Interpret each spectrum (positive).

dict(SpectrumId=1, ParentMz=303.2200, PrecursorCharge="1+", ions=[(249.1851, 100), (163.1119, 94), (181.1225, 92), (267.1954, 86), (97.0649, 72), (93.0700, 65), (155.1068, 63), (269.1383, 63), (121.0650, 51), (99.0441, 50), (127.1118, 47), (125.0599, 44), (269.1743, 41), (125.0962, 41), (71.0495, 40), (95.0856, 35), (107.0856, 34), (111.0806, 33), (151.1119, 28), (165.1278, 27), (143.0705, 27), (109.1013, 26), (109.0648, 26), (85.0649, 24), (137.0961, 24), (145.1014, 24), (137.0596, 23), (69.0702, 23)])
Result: By mass alone: 109.1013 C8H13+, 95.0856 C7H11+, 93.0700 C7H9+, 69.0702 C5H9+. It comes off at 2.4 min.

dict(SpectrumId=2, ParentMz=479.2274, PrecursorCharge="1+", ions=[(107.0492, 100, "C7H7O+"), (187.1119, 22, "C13H15O+"), (133.0649, 21, "C9H9O+"), (147.0806, 10, "C10H11O+"), (149.0600, 7, "C9H9O2+"), (131.0493, 7, "C9H7O+"), (108.0526, 6), (281.1533, 6, "C19H21O2+"), (161.0963, 6, "C11H13O+"), (173.0599, 6, "C11H9O2+"), (157.0651, 5, "C11H9O+"), (145.0649, 5, "C10H9O+"), (121.0649, 3), (211.1118, 3), (305.1532, 3), (171.0804, 3), (188.1154, 3), (173.0961, 2), (159.0809, 2), (269.1013, 2), (199.0756, 2), (185.0963, 2)])
Result: Tentatively OCC1OC(OC(CCc2ccc(O)cc2)CC(O)CCc2ccc(O)cc2)C(O)C(O)C1O or a related isomer (C25H34O9, [M+H]+). Confidence 0.60. It comes off at 2.3 min.
Chance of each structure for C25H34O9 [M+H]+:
- OCC1OC(OC(CCc2ccc(O)cc2)CC(O)CCc2ccc(O)cc2)C(O)C(O)C1O (60%)
- OCC1OC(OC(CCCCc2ccc(O)c(O)c2)CCc2ccc(O)cc2)C(O)C(O)C1O (5%)
- not listed (35%)

dict(SpectrumId=3, ParentMz=496.2543, PrecursorCharge="1+", ions=[(107.0492, 100, "C7H7O+"), (187.1119, 24, "C13H15O+"), (133.0649, 20, "C9H9O+"), (281.1534, 17), (147.0806, 10, "C10H11O+"), (108.0525, 7), (161.0963, 5, "C11H13O+"), (282.1569, 4), (188.1153, 3), (299.1638, 3), (121.0649, 3), (145.0650, 2)])
Result: Tentatively OCC1OC(OC(CCc2ccc(O)cc2)CC(O)CCc2ccc(O)cc2)C(O)C(O)C1O or a related isomer (C25H34O9, [M+NH4]+). Confidence 0.52. It comes off at 2.2 min.
Chance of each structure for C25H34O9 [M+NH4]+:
- OCC1OC(OC(CCc2ccc(O)cc2)CC(O)CCc2ccc(O)cc2)C(O)C(O)C1O (52%)
- OCC1OC(OC(CCc2ccc(O)cc2)C(O)CCCc2ccc(O)cc2)C(O)C(O)C1O (6%)
- not listed (42%)

dict(SpectrumId=4, ParentMz=293.1700, PrecursorCharge="1+", ions=[(293.1727, 100, "C15H26NaO4+ precursor"), (99.0441, 94, "C5H7O2+"), (107.0856, 68, "C8H11+"), (123.0805, 68), (127.1118, 63, "C8H15O+"), (109.0649, 62, "C7H9O+"), (147.1171, 59, "C11H15+"), (125.0962, 58), (95.0856, 58, "C7H11+"), (125.0598, 56, "C7H9O2+"), (81.0701, 55, "C6H9+"), (71.0495, 54, "C4H7O+"), (149.0963, 53, "C10H13O+"), (133.1013, 51, "C10H13+"), (119.0856, 50, "C9H11+"), (109.1013, 48, "C8H13+"), (121.1013, 47), (93.0700, 42, "C7H9+"), (137.0963, 42, "C9H13O+"), (165.0909, 41, "C10H13O2+"), (135.0806, 40), (135.1169, 38, "C10H15+"), (163.1118, 38, "C11H15O+"), (155.1067, 36, "C9H15O2+"), (209.1171, 33, "C12H17O3+ loss of C3H9NaO"), (165.1277, 33, "C11H17O+"), (105.0700, 33, "C8H9+"), (83.0493, 31, "C5H7O+")])
Result: Best ion formula, uncertain: C15H26NaO4+. Confidence 0.59. It comes off at 2.4 min.

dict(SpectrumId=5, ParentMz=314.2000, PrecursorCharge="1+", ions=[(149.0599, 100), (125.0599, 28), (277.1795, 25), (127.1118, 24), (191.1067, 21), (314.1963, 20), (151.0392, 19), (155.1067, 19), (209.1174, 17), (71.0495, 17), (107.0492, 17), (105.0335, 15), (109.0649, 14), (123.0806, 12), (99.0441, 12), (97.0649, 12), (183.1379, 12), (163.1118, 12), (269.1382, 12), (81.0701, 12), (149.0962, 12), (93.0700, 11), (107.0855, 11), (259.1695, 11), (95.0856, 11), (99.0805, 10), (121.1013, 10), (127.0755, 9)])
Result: By mass alone: 107.0855 C8H11+, 95.0856 C7H11+, 93.0700 C7H9+, 81.0701 C6H9+. It comes off at 2.3 min.

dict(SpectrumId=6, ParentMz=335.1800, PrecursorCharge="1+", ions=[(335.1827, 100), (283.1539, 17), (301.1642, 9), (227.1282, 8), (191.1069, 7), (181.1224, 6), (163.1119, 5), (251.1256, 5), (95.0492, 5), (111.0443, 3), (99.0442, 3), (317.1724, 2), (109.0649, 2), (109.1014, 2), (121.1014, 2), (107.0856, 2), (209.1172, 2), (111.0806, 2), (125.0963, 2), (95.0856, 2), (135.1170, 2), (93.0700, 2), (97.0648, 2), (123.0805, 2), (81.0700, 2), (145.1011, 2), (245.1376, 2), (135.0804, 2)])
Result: By mass alone: 145.1011 C11H13+, 135.1170 C10H15+, 109.1014 C8H13+, 107.0856 C8H11+, 95.0856 C7H11+, 93.0700 C7H9+, 81.0700 C6H9+. It comes off at 2.3 min.

dict(SpectrumId=7, ParentMz=696.4387, PrecursorCharge="1+", ions=[(89.0598, 100, "C4H9O2+ from *CCOCCO"), (133.0861, 59, "C6H13O3+ from *CCOCCOCCO"), (87.0442, 18, "C4H7O2+"), (177.1122, 13, "C8H17O4+ from *CCOCCOCCOCCO"), (90.0632, 5), (131.0704, 4, "C6H11O3+"), (134.0894, 4), (447.3491, 4), (367.2099, 2), (353.1942, 2), (175.0966, 2), (73.0651, 2)])
Result: [M+NH4]+ of C30H62O16, probably HO-PEG15-OH, OCCOCCOCCOCCOCCOCCOCCOCCOCCOCCOCCOCCOCCOCCOCCO. Class: Organooxygen compounds. Confidence 0.89. It comes off at 2.2 min.
Chance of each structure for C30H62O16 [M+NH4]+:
- HO-PEG15-OH, OCCOCCOCCOCCOCCOCCOCCOCCOCCOCCOCCOCCOCCOCCOCCO (89%)
- not listed (11%)

dict(SpectrumId=8, ParentMz=325.2003, PrecursorCharge="1+", ions=[(325.1989, 100, "C18H29O5+ precursor"), (99.0442, 16, "C5H7O2+"), (109.0649, 10, "C7H9O+"), (123.0805, 9), (95.0492, 7, "C6H7O+"), (307.1531, 7), (135.0804, 7), (111.0805, 7, "C7H11O+"), (289.1431, 7), (95.0857, 7, "C7H11+"), (107.0856, 7, "C8H11+"), (125.0962, 7), (181.0498, 6, "C9H9O4+"), (165.0910, 6, "C10H13O2+"), (289.1795, 6, "C18H25O3+ loss of 2 H2O"), (71.0495, 6, "C4H7O+"), (151.0757, 6, "C9H11O2+"), (93.0700, 6, "C7H9+"), (137.0963, 5, "C9H13O+"), (149.0964, 5, "C10H13O+"), (119.0856, 5, "C9H11+"), (139.0756, 5, "C8H11O2+"), (97.0649, 5, "C6H9O+"), (85.0649, 5, "C5H9O+"), (81.0701, 5, "C6H9+"), (161.0964, 5, "C11H13O+"), (167.1066, 5, "C10H15O2+"), (83.0493, 5, "C5H7O+")])
Result: The ion is C18H29O5+. A better scan would help confirm this. Confidence 0.97. It comes off at 2.3 min.

dict(SpectrumId=9, ParentMz=353.1940, PrecursorCharge="1+", ions=[(353.1938, 100, "C17H30NaO6+ precursor"), (335.1837, 5, "C17H28NaO5+ loss of H2O"), (99.0441, 5, "C5H7O2+"), (109.0648, 4, "C7H9O+"), (123.0806, 3), (107.0856, 3, "C8H11+"), (125.0962, 3), (95.0492, 3, "C6H7O+"), (209.1172, 3, "C12H17O3+"), (125.0597, 3, "C7H9O2+"), (95.0857, 3, "C7H11+"), (135.0804, 3), (93.0701, 2, "C7H9+"), (293.1717, 2, "C15H26NaO4+ loss of C2H4O2"), (97.0649, 2, "C6H9O+"), (81.0701, 2, "C6H9+"), (121.1011, 2), (127.0758, 2, "C7H11O2+"), (149.0961, 2, "C10H13O+"), (165.0909, 2, "C10H13O2+"), (119.0856, 2, "C9H11+"), (167.1069, 2, "C10H15O2+"), (153.0910, 2, "C9H13O2+"), (161.0963, 2, "C11H13O+"), (317.1738, 2), (107.0491, 2, "C7H7O+"), (183.1014, 2, "C10H15O3+"), (85.0650, 2, "C5H9O+")])
Result: Likely formula C17H30O6 ([M+Na]+, ion C17H30NaO6+). A better scan would help confirm this. Confidence 0.83. It comes off at 2.3 min.

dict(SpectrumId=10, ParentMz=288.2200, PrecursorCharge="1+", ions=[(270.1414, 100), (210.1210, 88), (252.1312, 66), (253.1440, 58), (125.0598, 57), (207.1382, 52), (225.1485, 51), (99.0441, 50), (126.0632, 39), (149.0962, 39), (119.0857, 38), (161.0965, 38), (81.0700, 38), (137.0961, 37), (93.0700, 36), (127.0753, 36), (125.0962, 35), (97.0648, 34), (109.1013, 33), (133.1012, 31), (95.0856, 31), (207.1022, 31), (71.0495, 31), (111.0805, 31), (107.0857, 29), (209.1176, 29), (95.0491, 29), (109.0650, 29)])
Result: By mass alone: 109.1013 C8H13+, 95.0856 C7H11+, 81.0700 C6H9+. It comes off at 2.3 min.

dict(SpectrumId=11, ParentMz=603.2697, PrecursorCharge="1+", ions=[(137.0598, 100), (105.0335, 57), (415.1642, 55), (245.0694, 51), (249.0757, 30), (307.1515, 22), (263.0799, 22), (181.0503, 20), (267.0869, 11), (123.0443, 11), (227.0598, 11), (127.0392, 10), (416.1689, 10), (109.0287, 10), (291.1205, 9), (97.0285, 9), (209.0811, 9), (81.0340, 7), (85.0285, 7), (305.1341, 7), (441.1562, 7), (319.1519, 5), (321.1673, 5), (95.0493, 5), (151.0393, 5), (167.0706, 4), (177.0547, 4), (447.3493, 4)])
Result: By mass alone: 85.0285 C4H5O2+, 81.0340 C5H5O+. It comes off at 2.3 min.

dict(SpectrumId=12, ParentMz=211.1694, PrecursorCharge="1+", ions=[(109.1012, 100, "C8H13+"), (135.1169, 85, "C10H15+ loss of C3H8O2"), (95.0856, 33, "C7H11+"), (175.1482, 28, "C13H19+ loss of 2 H2O"), (119.0856, 27), (133.1012, 23, "C10H13+ loss of C3H10O2"), (193.1587, 21, "C13H21O+ loss of H2O"), (107.0856, 21, "C8H11+"), (137.0961, 19, "C9H13O+ loss of C4H10O"), (81.0700, 16, "C6H9+"), (123.0804, 16), (151.1482, 15, "C11H19+ loss of C2H4O2"), (69.0702, 13, "C5H9+"), (121.1012, 13), (83.0493, 12, "C5H7O+"), (109.0648, 12, "C7H9O+"), (151.1119, 11, "C10H15O+ loss of C3H8O"), (123.1168, 10, "C9H15+ loss of C4H8O2"), (136.1203, 10), (110.1045, 9), (83.0857, 9, "C6H11+"), (93.0699, 8, "C7H9+"), (67.0546, 8, "C5H7+"), (149.1326, 7, "C11H17+ loss of C2H6O2"), (69.0338, 6, "C4H5O+"), (105.0700, 6, "C8H9+"), (99.0805, 6, "C6H11O+"), (55.0547, 5, "C4H7+")])
Result: Likely formula C13H22O2 ([M+H]+, ion C13H23O2+). Confidence 0.83. It comes off at 2.2 min.

dict(SpectrumId=13, ParentMz=374.2537, PrecursorCharge="1+", ions=[(209.1174, 100), (311.1848, 76, "C17H27O5+ loss of C2H9NO"), (293.1746, 62, "C17H25O4+ loss of C2H11NO2"), (99.0441, 36, "C5H7O2+"), (125.0598, 27, "C7H9O2+"), (125.0961, 26), (153.0912, 24, "C9H13O2+"), (167.1068, 23, "C10H15O2+"), (109.0649, 22, "C7H9O+"), (123.0805, 22), (149.0962, 21, "C10H13O+"), (109.1012, 21, "C8H13+"), (107.0855, 21, "C8H11+"), (151.0755, 21, "C9H11O2+"), (183.1019, 20, "C10H15O3+"), (95.0856, 20, "C7H11+"), (163.1119, 19, "C11H15O+"), (95.0492, 19, "C6H7O+"), (329.1958, 19, "C17H29O6+ loss of C2H7N"), (127.0755, 18, "C7H11O2+"), (275.1642, 18, "C17H23O3+ loss of C2H13NO3"), (111.0805, 18, "C7H11O+"), (81.0700, 16, "C6H9+"), (121.1013, 16), (93.0700, 16, "C7H9+"), (321.1701, 16), (141.0909, 15, "C8H13O2+"), (165.0913, 15, "C10H13O2+")])
Result: Likely formula C19H32O6 ([M+NH4]+, ion C19H36NO6+). Confidence 0.86. It comes off at 2.3 min.

dict(SpectrumId=14, ParentMz=329.1958, PrecursorCharge="1+", ions=[(167.1068, 100, "C10H15O2+"), (99.0441, 80, "C5H7O2+"), (149.0962, 80, "C10H13O+"), (293.1740, 79, "C17H25O4+ loss of 2 H2O"), (125.0962, 74), (183.1018, 67, "C10H15O3+"), (195.1016, 53, "C11H15O3+"), (107.0855, 52, "C8H11+"), (111.0805, 50, "C7H11O+"), (277.1433, 49, "C16H21O4+ loss of CH8O2"), (137.0962, 48, "C9H13O+"), (123.0805, 48), (139.0754, 44, "C8H11O2+"), (125.0598, 44, "C7H9O2+"), (95.0491, 44, "C6H7O+"), (109.0648, 44, "C7H9O+"), (95.0856, 44, "C7H11+"), (295.1534, 40, "C16H23O5+ loss of CH6O"), (275.1641, 40, "C17H23O3+ loss of 3 H2O"), (93.0699, 40, "C7H9+"), (209.1174, 38, "C12H17O3+"), (153.0911, 37, "C9H13O2+"), (109.1012, 36, "C8H13+"), (71.0495, 36, "C4H7O+"), (97.0648, 35, "C6H9O+"), (121.1014, 35), (127.0755, 35, "C7H11O2+"), (119.0856, 31, "C9H11+")])
Result: Likely formula C17H28O6 ([M+H]+, ion C17H29O6+). Confidence 0.78. It comes off at 2.4 min.

dict(SpectrumId=15, ParentMz=211.0966, PrecursorCharge="1+", ions=[(149.0598, 100, "C9H9O2+ loss of C2H6O2"), (105.0335, 66, "C7H5O+"), (150.0631, 11), (106.0368, 5)])
Result: Tentatively 2-(2-Hydroxyethoxy)ethyl benzoate, O=C(OCCOCCO)c1ccccc1 or a related isomer (C11H14O4, [M+H]+). Class: Benzene and substituted derivatives. Confidence 0.52. It comes off at 2.4 min.
Chance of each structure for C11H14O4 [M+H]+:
- 2-(2-Hydroxyethoxy)ethyl benzoate, O=C(OCCOCCO)c1ccccc1 (44%)
- not listed (56%)

dict(SpectrumId=16, ParentMz=367.2100, PrecursorCharge="1+", ions=[(367.2108, 100, "C18H32NaO6+ precursor"), (349.2003, 6, "C18H30NaO5+ loss of H2O"), (99.0441, 6, "C5H7O2+"), (236.1401, 3), (109.0649, 3, "C7H9O+"), (95.0494, 2, "C6H7O+"), (251.0897, 2, "C11H16NaO5+"), (95.0856, 2, "C7H11+"), (251.1255, 2, "C12H20NaO4+"), (81.0700, 2, "C6H9+"), (107.0856, 2, "C8H11+"), (165.0911, 2, "C10H13O2+"), (350.2029, 2), (349.1628, 2), (123.0806, 2), (153.0911, 2, "C9H13O2+"), (309.1674, 2, "C15H26NaO5+ loss of C3H6O"), (309.1309, 2, "C14H22NaO6+ loss of C4H10"), (93.0700, 2, "C7H9+"), (71.0494, 1, "C4H7O+"), (149.0963, 1, "C10H13O+"), (135.0806, 1), (211.0943, 1, "C9H16NaO4+"), (83.0492, 1, "C5H7O+"), (85.0650, 1, "C5H9O+"), (127.0755, 1, "C7H11O2+"), (125.0960, 1), (137.0599, 1, "C8H9O2+")])
Result: Likely formula C18H32O6 ([M+Na]+, ion C18H32NaO6+). Confidence 0.79. It comes off at 2.2 min.

dict(SpectrumId=17, ParentMz=351.1781, PrecursorCharge="1+", ions=[(351.1784, 100, "C17H28NaO6+ precursor"), (99.0441, 6, "C5H7O2+"), (333.1675, 5, "C17H26NaO5+ loss of H2O"), (293.1729, 4, "C15H26NaO4+ loss of C2H2O2"), (109.0648, 3, "C7H9O+"), (123.0804, 3), (333.2068, 3), (135.0804, 3), (125.0961, 3), (95.0855, 3, "C7H11+"), (149.0961, 3, "C10H13O+"), (107.0855, 3, "C8H11+"), (93.0699, 2, "C7H9+"), (183.1017, 2, "C10H15O3+"), (223.1314, 2, "C11H20NaO3+"), (137.0962, 2, "C9H13O+"), (165.0909, 2, "C10H13O2+"), (119.0856, 2, "C9H11+"), (251.1257, 2, "C12H20NaO4+"), (145.1014, 2, "C11H13+"), (95.0493, 2, "C6H7O+"), (315.1952, 2), (121.1012, 2), (121.0649, 2, "C8H9O+"), (85.0650, 2, "C5H9O+"), (99.0803, 2, "C6H11O+"), (81.0701, 2, "C6H9+"), (153.0910, 2, "C9H13O2+")])
Result: Likely formula C17H28O6 ([M+Na]+, ion C17H28NaO6+). Confidence 0.90. It comes off at 2.3 min.

dict(SpectrumId=18, ParentMz=330.2272, PrecursorCharge="1+", ions=[(267.1591, 100, "C15H23O4+ loss of C2H9NO"), (209.1175, 55), (268.1624, 18), (249.1485, 17, "C15H21O3+ loss of C2H11NO2"), (330.2279, 17, "C17H32NO5+ precursor"), (167.1068, 13, "C10H15O2+"), (99.0442, 12, "C5H7O2+"), (123.0805, 10), (109.0650, 10, "C7H9O+"), (167.1432, 9, "C11H19O+"), (125.0599, 9, "C7H9O2+"), (121.1014, 8), (191.1067, 8), (151.0754, 8, "C9H11O2+"), (95.0492, 8, "C6H7O+"), (210.1209, 8), (95.0855, 8, "C7H11+"), (93.0700, 7, "C7H9+"), (111.0805, 7, "C7H11O+"), (97.0648, 7, "C6H9O+"), (107.0855, 7, "C8H11+"), (147.1170, 7, "C11H15+"), (295.1537, 7), (81.0701, 7, "C6H9+"), (239.1279, 6), (71.0494, 6, "C4H7O+"), (137.0596, 6, "C8H9O2+"), (135.0806, 6)])
Result: Likely formula C17H28O5 ([M+NH4]+, ion C17H32NO5+). Confidence 0.85. It comes off at 2.2 min.
Chance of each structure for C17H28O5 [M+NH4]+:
- Arteether, CCOC1OC2OC3(C)CCC4C(C)CCC(C1C)C24OO3 (23%)
- not listed (77%)

dict(SpectrumId=19, ParentMz=301.1638, PrecursorCharge="1+", ions=[(267.1591, 100), (209.1175, 85, "C12H17O3+ loss of C3H8O3"), (167.1069, 37, "C10H15O2+"), (249.1486, 32), (121.1012, 31), (99.0441, 31, "C5H7O2+"), (245.1385, 22, "C12H21O5+ loss of C3H4O"), (163.1119, 20, "C11H15O+"), (139.1118, 18, "C9H15O+"), (93.0700, 17, "C7H9+"), (183.1018, 17, "C10H15O3+"), (101.0598, 16, "C5H9O2+"), (149.0963, 14, "C10H13O+"), (191.1068, 14, "C12H15O2+"), (121.0649, 12, "C8H9O+"), (95.0856, 12, "C7H11+"), (107.0856, 12, "C8H11+"), (301.1638, 12, "C15H25O6+ precursor"), (139.0755, 11, "C8H11O2+"), (185.1177, 11, "C10H17O3+"), (155.1068, 10, "C9H15O2+"), (123.0805, 10), (135.1169, 10, "C10H15+"), (125.0599, 10, "C7H9O2+"), (227.1280, 9, "C12H19O4+ loss of C3H6O2"), (231.1380, 9), (81.0701, 9, "C6H9+"), (85.0286, 9, "C4H5O2+")])
Result: The ion is C15H25O6+. Confidence 0.93. It comes off at 2.2 min.

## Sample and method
Sample origin: Homo sapiens
Mass spectrometer: Q Exactive
Run details: material: oral cavity swab; method: C18 reverse phase, positive ESI, Q Exactive; extract: ethanol-water (9:1); time: day 6
Repository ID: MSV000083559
